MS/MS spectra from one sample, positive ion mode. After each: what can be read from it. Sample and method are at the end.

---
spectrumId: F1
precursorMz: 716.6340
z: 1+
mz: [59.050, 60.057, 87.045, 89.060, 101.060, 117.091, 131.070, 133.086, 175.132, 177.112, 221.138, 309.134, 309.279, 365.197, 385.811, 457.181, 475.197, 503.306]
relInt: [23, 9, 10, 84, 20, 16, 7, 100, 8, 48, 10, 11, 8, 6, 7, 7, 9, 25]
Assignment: Ion formula probably C42H86NO7+. The call may need more than this one scan. Retention time: 141 s. CE 20.
Fragment ions: 309.279 C20H37O2+ | 131.070 C6H11O3+ | 117.091 C6H13O2+ | 101.060 C5H9O2+ | 87.045 C4H7O2+ | 59.050 C3H7O+

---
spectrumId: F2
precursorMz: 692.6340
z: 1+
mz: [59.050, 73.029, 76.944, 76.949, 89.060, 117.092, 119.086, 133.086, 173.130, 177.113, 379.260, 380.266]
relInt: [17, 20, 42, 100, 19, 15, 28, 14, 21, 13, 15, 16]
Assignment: Ion formula probably C47H82NO2+. Retention time: 143 s. CE 20.

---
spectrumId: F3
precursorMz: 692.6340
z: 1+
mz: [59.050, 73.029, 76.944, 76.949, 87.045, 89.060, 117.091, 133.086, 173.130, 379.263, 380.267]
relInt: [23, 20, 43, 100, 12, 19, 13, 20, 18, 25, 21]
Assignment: Ion formula probably C47H82NO2+. Retention time: 144 s. CE 20.

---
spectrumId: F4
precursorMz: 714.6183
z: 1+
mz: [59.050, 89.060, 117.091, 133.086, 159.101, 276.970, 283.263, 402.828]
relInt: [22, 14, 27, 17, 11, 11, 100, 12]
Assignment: Ion formula probably C47H81NNaO2+. Another ion of the same compound would help confirm this. Retention time: 145 s. CE 20.
Fragment ions: 283.263 C18H35O2+ | 117.091 C6H13O2+ | 59.050 C3H7O+

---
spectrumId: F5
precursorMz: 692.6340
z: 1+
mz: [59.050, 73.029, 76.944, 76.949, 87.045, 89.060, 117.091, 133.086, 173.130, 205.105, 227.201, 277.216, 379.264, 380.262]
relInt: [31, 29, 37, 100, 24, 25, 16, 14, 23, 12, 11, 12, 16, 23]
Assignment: Ion formula probably C47H82NO2+. Retention time: 146 s. CE 20.

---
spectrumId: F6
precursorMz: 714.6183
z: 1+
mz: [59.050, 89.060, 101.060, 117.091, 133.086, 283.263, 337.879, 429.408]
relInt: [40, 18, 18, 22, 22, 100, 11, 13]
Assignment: Ion formula probably C47H81NNaO2+. Another ion of the same compound would help confirm this. Retention time: 147 s. CE 20.
Fragment ions: 283.263 C18H35O2+ | 117.091 C6H13O2+ | 101.060 C5H9O2+ | 59.050 C3H7O+

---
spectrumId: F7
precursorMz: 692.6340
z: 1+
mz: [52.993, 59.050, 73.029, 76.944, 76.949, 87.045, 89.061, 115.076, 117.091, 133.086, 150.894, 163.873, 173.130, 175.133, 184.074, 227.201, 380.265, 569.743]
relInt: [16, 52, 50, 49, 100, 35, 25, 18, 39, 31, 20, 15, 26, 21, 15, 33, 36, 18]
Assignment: Ion formula probably C47H82NO2+. Retention time: 148 s. CE 20.

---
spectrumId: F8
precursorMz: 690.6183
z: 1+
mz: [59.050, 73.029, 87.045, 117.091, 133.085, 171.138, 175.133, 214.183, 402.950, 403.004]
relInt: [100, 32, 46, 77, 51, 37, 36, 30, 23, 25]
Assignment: Ion formula probably C47H80NO2+. Retention time: 148 s. CE 20.
Chance of each structure for C47H76O2 [M+NH4]+: CCC=CCC=CCC=CCC=CCCCCCC(=O)OC1CCC2(C)C(=CCC3C2CCC2(C)C(C(C)CCC(C)C(C)C)CCC32)C1 0.18 | SE 29:1/18:4, CCC=CCC=CCC=CCC=CCCCCC(=O)OC1CCC2(C)C(=CCC3C2CCC2(C)C(C(C)CCC(CC)C(C)C)CCC32)C1 0.08 | not listed 0.74
Fragment ions: 171.138 C10H19O2+ | 117.091 C6H13O2+ | 87.045 C4H7O2+ | 73.029 C3H5O2+ | 59.050 C3H7O+

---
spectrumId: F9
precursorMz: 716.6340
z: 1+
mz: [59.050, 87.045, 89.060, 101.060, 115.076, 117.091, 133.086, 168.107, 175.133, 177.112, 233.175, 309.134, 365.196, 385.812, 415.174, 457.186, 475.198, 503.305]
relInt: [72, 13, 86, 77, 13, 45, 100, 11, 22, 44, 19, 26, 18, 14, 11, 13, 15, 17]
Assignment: Ion formula probably C42H86NO7+. The call may need more than this one scan. Retention time: 149 s. CE 20.
Fragment ions: 117.091 C6H13O2+ | 115.076 C6H11O2+ | 101.060 C5H9O2+ | 87.045 C4H7O2+ | 59.050 C3H7O+

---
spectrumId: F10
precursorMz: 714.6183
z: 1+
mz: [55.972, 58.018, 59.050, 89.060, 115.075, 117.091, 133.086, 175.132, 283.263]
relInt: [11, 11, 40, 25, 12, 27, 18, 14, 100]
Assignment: Ion formula probably C47H81NNaO2+. Another ion of the same compound would help confirm this. Retention time: 149 s. CE 20.
Fragment ions: 283.263 C18H35O2+ | 117.091 C6H13O2+ | 115.075 C6H11O2+ | 59.050 C3H7O+

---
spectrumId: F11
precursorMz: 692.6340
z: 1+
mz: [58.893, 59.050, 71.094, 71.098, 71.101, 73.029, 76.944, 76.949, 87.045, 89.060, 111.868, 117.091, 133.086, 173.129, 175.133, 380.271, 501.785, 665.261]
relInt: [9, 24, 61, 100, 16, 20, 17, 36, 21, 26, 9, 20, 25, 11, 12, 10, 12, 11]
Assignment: Ion formula probably C47H82NO2+. A better scan would help confirm this. Retention time: 150 s. CE 20.

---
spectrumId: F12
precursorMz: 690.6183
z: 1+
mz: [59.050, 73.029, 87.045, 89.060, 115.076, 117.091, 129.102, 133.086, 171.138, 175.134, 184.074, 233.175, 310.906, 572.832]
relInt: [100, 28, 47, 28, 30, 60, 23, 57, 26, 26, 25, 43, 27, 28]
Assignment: Ion formula probably C47H80NO2+. Retention time: 150 s. CE 20.
Fragment ions: 184.074 C12H10NO+ | 171.138 C10H19O2+ | 117.091 C6H13O2+ | 115.076 C6H11O2+ | 87.045 C4H7O2+ | 73.029 C3H5O2+ | 59.050 C3H7O+

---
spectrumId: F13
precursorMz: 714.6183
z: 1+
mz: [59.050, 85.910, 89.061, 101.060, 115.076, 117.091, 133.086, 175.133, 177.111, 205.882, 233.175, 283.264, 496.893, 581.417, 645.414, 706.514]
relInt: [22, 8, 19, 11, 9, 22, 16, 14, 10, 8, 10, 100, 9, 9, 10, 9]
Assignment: Ion formula probably C47H81NNaO2+. Another ion of the same compound would help confirm this. Retention time: 151 s. CE 20.
Fragment ions: 283.264 C18H35O2+ | 117.091 C6H13O2+ | 115.076 C6H11O2+ | 101.060 C5H9O2+ | 59.050 C3H7O+

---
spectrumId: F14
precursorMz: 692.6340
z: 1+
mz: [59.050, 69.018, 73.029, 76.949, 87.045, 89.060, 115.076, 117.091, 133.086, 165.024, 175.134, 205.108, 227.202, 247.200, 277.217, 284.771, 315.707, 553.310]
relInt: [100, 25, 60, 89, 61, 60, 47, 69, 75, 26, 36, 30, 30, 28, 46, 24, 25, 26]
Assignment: Ion formula probably C47H82NO2+. Retention time: 152 s. CE 20.
Chance of each structure for C47H78O2 [M+NH4]+: CCCCCC=CCC=CCC=CCCCCC(=O)OC1CCC2(C)C(=CCC3C2CCC2(C)C(C(C)CCC(CC)C(C)C)CCC32)C1 0.06 | CCCCCC=CCC=CCC=CCC=CCCCC(=O)OC1CCC2(C)C(CCC3C2CCC2(C)C(C(C)CCCC(C)C)CCC32)C1 0.05 | not listed 0.89
Fragment ions: 277.217 C18H29O2+ | 227.202 C14H27O2+ | 117.091 C6H13O2+ | 115.076 C6H11O2+ | 87.045 C4H7O2+ | 73.029 C3H5O2+ | 59.050 C3H7O+

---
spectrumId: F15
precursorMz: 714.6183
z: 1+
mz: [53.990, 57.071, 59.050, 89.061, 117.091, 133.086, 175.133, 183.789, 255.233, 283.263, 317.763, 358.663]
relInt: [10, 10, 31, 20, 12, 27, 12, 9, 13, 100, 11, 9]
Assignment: Ion formula probably C47H81NNaO2+. Another ion of the same compound would help confirm this. Retention time: 153 s. CE 20.
Fragment ions: 283.263 C18H35O2+ | 255.233 C16H31O2+ | 117.091 C6H13O2+ | 59.050 C3H7O+ | 57.071 C4H9+

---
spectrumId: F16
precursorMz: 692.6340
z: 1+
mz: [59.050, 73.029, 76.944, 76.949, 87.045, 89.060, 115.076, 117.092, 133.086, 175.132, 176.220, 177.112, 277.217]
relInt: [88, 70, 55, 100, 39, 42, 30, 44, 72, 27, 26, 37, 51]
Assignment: Ion formula probably C47H82NO2+. Retention time: 154 s. CE 20.
Chance of each structure for C47H78O2 [M+NH4]+: CCCCCC=CCC=CCC=CCC=CCCCC(=O)OC1CCC2(C)C(CCC3C2CCC2(C)C(C(C)CCCC(C)C)CCC32)C1 0.27 | CCCCCC=CCC=CCC=CCCCCC(=O)OC1CCC2(C)C(=CCC3C2CCC2(C)C(C(C)CCC(CC)C(C)C)CCC32)C1 0.04 | not listed 0.69
Fragment ions: 277.217 C18H29O2+ | 117.092 C6H13O2+ | 115.076 C6H11O2+ | 87.045 C4H7O2+ | 73.029 C3H5O2+ | 59.050 C3H7O+

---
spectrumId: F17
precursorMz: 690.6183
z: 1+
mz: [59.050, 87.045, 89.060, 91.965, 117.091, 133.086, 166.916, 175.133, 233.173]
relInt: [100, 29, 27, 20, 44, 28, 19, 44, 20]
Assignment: Ion formula probably C47H80NO2+. Retention time: 154 s. CE 20.
Chance of each structure for C47H76O2 [M+NH4]+: CCC=CCC=CCC=CCC=CCCCCCC(=O)OC1CCC2(C)C(=CCC3C2CCC2(C)C(C(C)CCC(C)C(C)C)CCC32)C1 0.18 | SE 29:1/18:4, CCC=CCC=CCC=CCC=CCCCCC(=O)OC1CCC2(C)C(=CCC3C2CCC2(C)C(C(C)CCC(CC)C(C)C)CCC32)C1 0.08 | not listed 0.74
Fragment ions: 117.091 C6H13O2+ | 87.045 C4H7O2+ | 59.050 C3H7O+

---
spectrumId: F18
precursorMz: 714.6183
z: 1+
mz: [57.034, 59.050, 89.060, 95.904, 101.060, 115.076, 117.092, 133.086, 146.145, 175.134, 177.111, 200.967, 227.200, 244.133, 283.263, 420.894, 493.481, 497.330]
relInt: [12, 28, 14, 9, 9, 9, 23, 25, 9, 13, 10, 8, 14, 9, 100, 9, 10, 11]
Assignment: Ion formula probably C47H81NNaO2+. Another ion of the same compound would help confirm this. Retention time: 155 s. CE 20.
Fragment ions: 493.481 C36H61+ | 283.263 C18H35O2+ | 244.133 C15H18NO2+ | 227.200 C14H27O2+ | 117.092 C6H13O2+ | 115.076 C6H11O2+ | 101.060 C5H9O2+ | 59.050 C3H7O+ | 57.034 C3H5O+

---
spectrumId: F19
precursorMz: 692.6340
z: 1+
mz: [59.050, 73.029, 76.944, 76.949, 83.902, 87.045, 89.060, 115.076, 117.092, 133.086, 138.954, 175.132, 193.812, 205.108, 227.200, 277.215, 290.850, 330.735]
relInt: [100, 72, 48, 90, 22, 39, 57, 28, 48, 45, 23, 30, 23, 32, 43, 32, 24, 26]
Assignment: Ion formula probably C47H82NO2+. Retention time: 156 s. CE 20.
Fragment ions: 277.215 C18H29O2+ | 227.200 C14H27O2+ | 117.092 C6H13O2+ | 115.076 C6H11O2+ | 87.045 C4H7O2+ | 73.029 C3H5O2+ | 59.050 C3H7O+

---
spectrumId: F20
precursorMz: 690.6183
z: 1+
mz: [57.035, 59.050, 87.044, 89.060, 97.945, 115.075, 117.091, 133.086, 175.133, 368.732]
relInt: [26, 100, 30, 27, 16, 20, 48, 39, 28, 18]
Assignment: Ion formula probably C47H80NO2+. Retention time: 156 s. CE 20.
Chance of each structure for C47H76O2 [M+NH4]+: CCC=CCC=CCC=CCC=CCCCCCC(=O)OC1CCC2(C)C(=CCC3C2CCC2(C)C(C(C)CCC(C)C(C)C)CCC32)C1 0.18 | SE 29:1/18:4, CCC=CCC=CCC=CCC=CCCCCC(=O)OC1CCC2(C)C(=CCC3C2CCC2(C)C(C(C)CCC(CC)C(C)C)CCC32)C1 0.08 | not listed 0.74
Fragment ions: 117.091 C6H13O2+ | 115.075 C6H11O2+ | 87.044 C4H7O2+ | 59.050 C3H7O+ | 57.035 C3H5O+

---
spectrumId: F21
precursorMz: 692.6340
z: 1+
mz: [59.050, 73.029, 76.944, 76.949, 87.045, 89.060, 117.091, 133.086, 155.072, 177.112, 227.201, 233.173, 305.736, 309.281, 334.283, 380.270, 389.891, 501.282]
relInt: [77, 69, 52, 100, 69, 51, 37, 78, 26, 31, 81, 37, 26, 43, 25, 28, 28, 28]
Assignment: Ion formula probably C47H82NO2+. Retention time: 158 s. CE 20.
Fragment ions: 309.281 C20H37O2+ | 227.201 C14H27O2+ | 117.091 C6H13O2+ | 87.045 C4H7O2+ | 73.029 C3H5O2+ | 59.050 C3H7O+

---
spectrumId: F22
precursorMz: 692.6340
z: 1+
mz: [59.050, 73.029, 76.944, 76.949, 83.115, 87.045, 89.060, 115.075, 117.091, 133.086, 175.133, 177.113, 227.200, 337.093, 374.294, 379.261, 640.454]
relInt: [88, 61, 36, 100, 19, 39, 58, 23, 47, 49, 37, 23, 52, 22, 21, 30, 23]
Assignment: Ion formula probably C47H82NO2+. Retention time: 160 s. CE 20.
Chance of each structure for C47H78O2 [M+NH4]+: CCCCCC=CCC=CCC=CCC=CCCCC(=O)OC1CCC2(C)C(CCC3C2CCC2(C)C(C(C)CCCC(C)C)CCC32)C1 0.13 | CCCCCC=CCC=CCC=CCCCCC(=O)OC1CCC2(C)C(=CCC3C2CCC2(C)C(C(C)CCC(CC)C(C)C)CCC32)C1 0.05 | not listed 0.82
Fragment ions: 379.261 C26H35O2+ | 227.200 C14H27O2+ | 117.091 C6H13O2+ | 115.075 C6H11O2+ | 87.045 C4H7O2+ | 73.029 C3H5O2+ | 59.050 C3H7O+

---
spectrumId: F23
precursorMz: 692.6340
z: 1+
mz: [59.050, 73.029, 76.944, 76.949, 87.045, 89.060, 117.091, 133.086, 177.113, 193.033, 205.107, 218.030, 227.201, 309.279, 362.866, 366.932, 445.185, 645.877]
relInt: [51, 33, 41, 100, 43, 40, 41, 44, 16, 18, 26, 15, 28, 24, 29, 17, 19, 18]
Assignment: Ion formula probably C47H82NO2+. Retention time: 162 s. CE 20.

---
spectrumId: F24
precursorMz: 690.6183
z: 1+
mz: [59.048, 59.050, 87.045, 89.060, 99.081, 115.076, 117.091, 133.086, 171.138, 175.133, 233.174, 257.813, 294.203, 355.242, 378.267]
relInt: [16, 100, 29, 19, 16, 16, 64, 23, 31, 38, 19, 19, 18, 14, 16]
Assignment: Ion formula probably C47H80NO2+. Retention time: 162 s. CE 20.
Chance of each structure for C47H76O2 [M+NH4]+: CCC=CCC=CCC=CCC=CCCCCCC(=O)OC1CCC2(C)C(=CCC3C2CCC2(C)C(C(C)CCC(C)C(C)C)CCC32)C1 0.18 | SE 29:1/18:4, CCC=CCC=CCC=CCC=CCCCCC(=O)OC1CCC2(C)C(=CCC3C2CCC2(C)C(C(C)CCC(CC)C(C)C)CCC32)C1 0.08 | not listed 0.74
Fragment ions: 355.242 C27H31+ | 171.138 C10H19O2+ | 117.091 C6H13O2+ | 115.076 C6H11O2+ | 99.081 C6H11O+ | 87.045 C4H7O2+ | 59.050 C3H7O+ | 59.048 C3H7O+

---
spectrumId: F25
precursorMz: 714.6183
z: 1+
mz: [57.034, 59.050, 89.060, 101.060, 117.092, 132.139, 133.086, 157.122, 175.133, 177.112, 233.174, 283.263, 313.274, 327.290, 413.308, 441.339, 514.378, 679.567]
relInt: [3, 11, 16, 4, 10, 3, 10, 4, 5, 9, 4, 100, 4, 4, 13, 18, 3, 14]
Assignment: Ion formula probably C47H81NNaO2+. Another ion of the same compound would help confirm this. Retention time: 162 s. CE 20.
Fragment ions: 283.263 C18H35O2+ | 117.092 C6H13O2+ | 101.060 C5H9O2+ | 59.050 C3H7O+

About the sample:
Species: Homo sapiens
Mass spectrometer: Thermo Q Exactive Plus Orbitrap
Clinical group: lean
Material: adipose tissue
Sample: depot location: Visceral
Data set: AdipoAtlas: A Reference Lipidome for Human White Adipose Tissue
